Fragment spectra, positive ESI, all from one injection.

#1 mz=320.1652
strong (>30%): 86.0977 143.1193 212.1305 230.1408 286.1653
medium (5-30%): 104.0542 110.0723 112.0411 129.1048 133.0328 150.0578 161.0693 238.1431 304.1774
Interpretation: C13H26N3O4S+; most likely C13H25N3O4S as [M+H]+. No structure assigned. Class: Carboxylic acids and derivatives. Eluted at 169 s.
Structure candidates for C13H25N3O4S [M+H]+, most likely first: Val-Ala-Met, CSCCC(NC(=O)C(C)NC(=O)C(N)C(C)C)C(=O)O 15%; Leu-Gly-Met, CSCCC(NC(=O)CNC(=O)C(N)CC(C)C)C(=O)O 10%; Ile-Gly-Met, CCC(C)C(N)C(=O)NCC(=O)NC(CCSC)C(=O)O 9%; Gly-Leu-Met, CSCCC(NC(=O)C(CC(C)C)NC(=O)CN)C(=O)O 8%; Gly-Ile-Met, CCC(C)C(NC(=O)CN)C(=O)NC(CCSC)C(=O)O 4%; none of these 54%
Assigned peaks: 86.0977: C5H12N+; 104.0542: C4H10NS+; 110.0723: C5H8N3+; 133.0328: C5H9O2S+; 143.1193: C7H15N2O+; 230.1408: C11H20NO4+

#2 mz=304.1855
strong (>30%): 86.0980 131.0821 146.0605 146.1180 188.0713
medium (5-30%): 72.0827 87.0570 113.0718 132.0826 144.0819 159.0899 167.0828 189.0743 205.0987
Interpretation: Small ions: 144.0819 C10H10N+. Eluted at 170 s.

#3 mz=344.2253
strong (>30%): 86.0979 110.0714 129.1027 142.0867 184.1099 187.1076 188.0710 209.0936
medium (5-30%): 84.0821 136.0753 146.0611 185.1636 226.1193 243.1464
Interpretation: Small ions: 110.0714 C5H8N3+, 84.0821 C5H10N+. Eluted at 170 s.

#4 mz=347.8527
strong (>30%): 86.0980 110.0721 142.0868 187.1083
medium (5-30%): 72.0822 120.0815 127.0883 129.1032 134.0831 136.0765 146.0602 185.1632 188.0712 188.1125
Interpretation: No confident match or formula. Eluted at 171 s.

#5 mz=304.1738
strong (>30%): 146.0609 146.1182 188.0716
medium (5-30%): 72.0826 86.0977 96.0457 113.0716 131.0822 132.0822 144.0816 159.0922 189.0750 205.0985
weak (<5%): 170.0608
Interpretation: Small ions: 144.0816 C10H10N+, 132.0822 C9H10N+, 113.0716 C5H9N2O+, 96.0457 C5H6NO+, 86.0977 C5H12N+. Eluted at 171 s.

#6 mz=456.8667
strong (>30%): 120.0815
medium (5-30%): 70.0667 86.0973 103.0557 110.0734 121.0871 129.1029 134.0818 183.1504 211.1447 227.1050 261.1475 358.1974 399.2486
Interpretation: Small ions: 134.0818 C5H12NO3+, 86.0973 C5H12N+. Eluted at 171 s.

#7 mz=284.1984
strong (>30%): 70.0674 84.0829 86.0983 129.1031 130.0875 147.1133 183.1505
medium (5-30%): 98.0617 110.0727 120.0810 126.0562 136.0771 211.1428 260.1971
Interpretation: Small ions: 147.1133 C6H15N2O2+, 130.0875 C6H12NO2+, 126.0562 C6H8NO2+. Eluted at 173 s.

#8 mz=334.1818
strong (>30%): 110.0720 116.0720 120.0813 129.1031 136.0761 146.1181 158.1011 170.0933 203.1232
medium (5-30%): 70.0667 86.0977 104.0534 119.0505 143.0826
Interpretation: Small ions: 116.0720 C5H10NO2+, 86.0977 C5H12N+. Eluted at 174 s.

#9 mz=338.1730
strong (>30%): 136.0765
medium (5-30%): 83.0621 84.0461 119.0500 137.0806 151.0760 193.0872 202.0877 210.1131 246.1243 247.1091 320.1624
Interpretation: C16H24N3O5+; most likely C16H23N3O5 as [M+H]+. No structure assigned. Eluted at 175 s.
Structure candidates for C16H23N3O5 [M+H]+, most likely first: CCOC(=O)C(Cc1ccc(O)cc1)NC(=O)C(N)CCC(N)=O (in silico) 19%; none of these 81%
Assigned peaks: 119.0500: C8H7O+; 151.0760: C9H11O2+; 193.0872: C11H13O3+; 202.0877: C12H12NO2+; 210.1131: C11H16NO3+; 246.1243: C13H16N3O2+; 247.1091: C13H15N2O3+; 320.1624: C16H22N3O4+

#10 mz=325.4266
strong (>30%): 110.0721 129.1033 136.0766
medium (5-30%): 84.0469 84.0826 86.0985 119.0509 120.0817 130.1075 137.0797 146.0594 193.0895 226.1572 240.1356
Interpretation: Unassigned. Eluted at 175 s.

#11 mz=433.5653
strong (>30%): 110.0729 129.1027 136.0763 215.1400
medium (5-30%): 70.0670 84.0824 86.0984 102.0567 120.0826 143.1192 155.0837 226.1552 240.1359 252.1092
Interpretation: Small ions: 143.1192 C7H15N2O+. Eluted at 175 s.

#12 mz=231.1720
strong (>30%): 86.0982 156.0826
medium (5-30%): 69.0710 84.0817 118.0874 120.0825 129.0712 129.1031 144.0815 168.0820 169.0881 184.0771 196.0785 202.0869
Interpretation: Tentative composition C11H23N2O3+. The call may need more than this one scan. Much of the strong signal is not assigned to this ion. Eluted at 178 s.

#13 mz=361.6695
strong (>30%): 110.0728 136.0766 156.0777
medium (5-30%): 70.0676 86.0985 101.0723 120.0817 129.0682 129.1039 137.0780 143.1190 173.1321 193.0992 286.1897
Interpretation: Small ions: 143.1190 C7H15N2O+, 101.0723 C4H9N2O+. Eluted at 178 s.

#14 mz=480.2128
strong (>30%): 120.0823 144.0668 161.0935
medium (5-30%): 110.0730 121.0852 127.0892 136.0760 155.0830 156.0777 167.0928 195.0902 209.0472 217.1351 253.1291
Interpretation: Small ions: 144.0668 C6H10NO3+. Eluted at 180 s.

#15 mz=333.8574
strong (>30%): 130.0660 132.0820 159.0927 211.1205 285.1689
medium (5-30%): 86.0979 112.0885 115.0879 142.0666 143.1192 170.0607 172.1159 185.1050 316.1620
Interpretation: Small ions: 132.0820 C9H10N+, 130.0660 C9H8N+, 115.0879 C5H11N2O+. Eluted at 182 s.

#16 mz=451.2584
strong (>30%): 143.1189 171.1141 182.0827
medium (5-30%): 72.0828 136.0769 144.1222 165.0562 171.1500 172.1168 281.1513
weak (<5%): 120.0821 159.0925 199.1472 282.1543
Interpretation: Small ions: 143.1189 C7H15N2O+. Eluted at 183 s.

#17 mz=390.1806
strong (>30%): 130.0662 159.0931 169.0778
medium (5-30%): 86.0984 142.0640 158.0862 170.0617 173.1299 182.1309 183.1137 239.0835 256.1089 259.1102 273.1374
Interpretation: Small ions: 130.0662 C9H8N+. Eluted at 183 s.

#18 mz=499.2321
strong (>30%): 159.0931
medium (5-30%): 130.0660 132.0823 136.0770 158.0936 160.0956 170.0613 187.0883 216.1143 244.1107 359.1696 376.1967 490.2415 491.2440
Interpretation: Small ions: 130.0660 C9H8N+. Eluted at 184 s.

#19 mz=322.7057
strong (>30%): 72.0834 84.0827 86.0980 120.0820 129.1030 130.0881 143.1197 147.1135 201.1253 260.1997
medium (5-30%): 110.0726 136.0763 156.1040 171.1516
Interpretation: No confident match or formula. Eluted at 186 s.

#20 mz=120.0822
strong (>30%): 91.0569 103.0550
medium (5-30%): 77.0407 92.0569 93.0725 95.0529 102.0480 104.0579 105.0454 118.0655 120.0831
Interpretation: Mass differences fit NH3 to 103.0550, HCN to 93.0725. Small ions: 118.0655 C8H8N+, 103.0550 C8H7+. Eluted at 186 s.

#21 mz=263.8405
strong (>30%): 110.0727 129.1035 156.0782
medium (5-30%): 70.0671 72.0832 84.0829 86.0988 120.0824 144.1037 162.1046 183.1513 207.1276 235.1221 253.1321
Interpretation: Unknown. Eluted at 188 s.

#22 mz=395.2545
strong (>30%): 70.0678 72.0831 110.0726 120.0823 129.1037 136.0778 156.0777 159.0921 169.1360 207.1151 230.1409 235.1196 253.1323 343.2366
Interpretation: Small ions: 159.0921 C10H11N2+. Eluted at 188 s.

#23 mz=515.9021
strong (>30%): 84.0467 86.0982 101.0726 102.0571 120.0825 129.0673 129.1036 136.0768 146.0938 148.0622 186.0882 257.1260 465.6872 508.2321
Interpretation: Not annotated. Eluted at 189 s.

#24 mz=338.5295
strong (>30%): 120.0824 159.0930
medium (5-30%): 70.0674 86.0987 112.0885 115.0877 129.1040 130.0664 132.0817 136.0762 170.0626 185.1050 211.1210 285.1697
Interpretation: Small ions: 132.0817 C9H10N+, 130.0664 C9H8N+, 115.0877 C5H11N2O+. Eluted at 191 s.

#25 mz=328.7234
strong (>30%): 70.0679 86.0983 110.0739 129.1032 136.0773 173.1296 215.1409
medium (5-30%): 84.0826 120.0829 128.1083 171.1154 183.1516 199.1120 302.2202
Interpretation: Small ions: 128.1083 C7H14NO+. Eluted at 191 s.

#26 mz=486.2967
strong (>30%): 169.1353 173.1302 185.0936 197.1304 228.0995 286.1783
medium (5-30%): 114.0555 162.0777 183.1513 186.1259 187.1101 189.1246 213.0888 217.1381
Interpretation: Small ions: 114.0555 C5H8NO2+. Eluted at 191 s.

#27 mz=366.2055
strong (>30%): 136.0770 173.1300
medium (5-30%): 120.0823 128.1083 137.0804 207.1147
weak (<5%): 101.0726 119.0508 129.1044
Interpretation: C18H28N3O5+; most likely C18H27N3O5 as [M+H]+. No structure assigned. Eluted at 192 s.
Structure candidates for C18H27N3O5 [M+H]+, most likely first: Ala-Tyr-Leu, CC(C)CC(NC(=O)C(Cc1ccc(O)cc1)NC(=O)C(C)N)C(=O)O 5%; Ala-Tyr-Ile, CCC(C)C(NC(=O)C(Cc1ccc(O)cc1)NC(=O)C(C)N)C(=O)O 4%; Tyr-Ala-Leu, CC(C)CC(NC(=O)C(C)NC(=O)C(N)Cc1ccc(O)cc1)C(=O)O 4%; none of these 87%
Assigned peaks: 128.1083: C7H14NO+; 173.1300: C8H17N2O2+; 207.1147: C11H15N2O2+

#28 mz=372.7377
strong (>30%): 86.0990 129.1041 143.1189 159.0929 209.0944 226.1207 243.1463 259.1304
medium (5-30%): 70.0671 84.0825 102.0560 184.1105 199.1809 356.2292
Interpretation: Small ions: 143.1189 C7H15N2O+, 102.0560 C4H8NO2+. Eluted at 192 s.

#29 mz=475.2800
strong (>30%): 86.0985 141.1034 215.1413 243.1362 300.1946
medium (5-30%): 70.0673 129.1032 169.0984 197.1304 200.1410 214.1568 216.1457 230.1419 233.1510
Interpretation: Small ions: 141.1034 C7H13N2O+. Eluted at 193 s.

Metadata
Source given for the study: food metagenome
MS platform: maXis
Study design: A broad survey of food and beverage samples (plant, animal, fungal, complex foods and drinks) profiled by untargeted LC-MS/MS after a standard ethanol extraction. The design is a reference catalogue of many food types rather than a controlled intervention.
Food category: food_source_plant
Extract: ethanol-water (19:1)
Material: Kiwi_fruit_raw
Method: C18 reverse phase UHPLC, ESI positive, Bruker maXis impact HD
Setting: solid material, frozen
Study: GFOP - Food - Beverage - Data set 1
